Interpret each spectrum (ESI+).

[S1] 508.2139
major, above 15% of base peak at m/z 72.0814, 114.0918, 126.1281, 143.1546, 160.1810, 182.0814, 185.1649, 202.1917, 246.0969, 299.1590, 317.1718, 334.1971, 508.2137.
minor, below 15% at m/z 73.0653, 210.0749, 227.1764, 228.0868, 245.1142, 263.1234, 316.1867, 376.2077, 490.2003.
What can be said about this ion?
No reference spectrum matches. Formula: undetermined. Small ions: 160.1810 C8H22N3+, 143.1546 C8H19N2+, 126.1281 C8H16N+, 114.0918 C6H12NO+, 73.0653 C4H9O+, 72.0814 C4H10N+. Observed at 71 s.

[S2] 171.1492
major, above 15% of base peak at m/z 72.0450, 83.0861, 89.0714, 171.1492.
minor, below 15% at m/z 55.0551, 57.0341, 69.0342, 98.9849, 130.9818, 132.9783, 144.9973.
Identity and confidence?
Ion C9H19N2O+, likely [M+H]+ of C9H18N2O; structure open. (p = 0.89). Observed at 72 s.
Fragment ions: m/z 55.0551 C4H7+; m/z 57.0341 C3H5O+; m/z 69.0342 C4H5O+; m/z 72.0450 C3H6NO+ (C6H13N lost); m/z 83.0861 C6H11+ (C3H8N2O lost); m/z 89.0714 C3H9N2O+ (C6H10 lost); m/z 171.1492 precursor
Structure candidates for C9H18N2O [M+H]+, most likely first: 28% 3-Cyclohexyl-1,1-dimethylurea, CN(C)C(=O)NC1CCCCC1; 72% other

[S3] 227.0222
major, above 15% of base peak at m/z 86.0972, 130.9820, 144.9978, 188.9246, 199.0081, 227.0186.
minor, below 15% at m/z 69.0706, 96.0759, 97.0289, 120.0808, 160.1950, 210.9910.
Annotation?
Likely inorganic or metal-containing ion. This scan alone may not settle the call. (p = 0.78). Observed at 74 s.

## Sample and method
Organism: Nostoc sp. PCC 7120
Mass spectrometer: Q Exactive HF
Material: cell pellet
Method: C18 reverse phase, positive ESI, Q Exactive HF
Extract: methanol-water (4:1)
Study: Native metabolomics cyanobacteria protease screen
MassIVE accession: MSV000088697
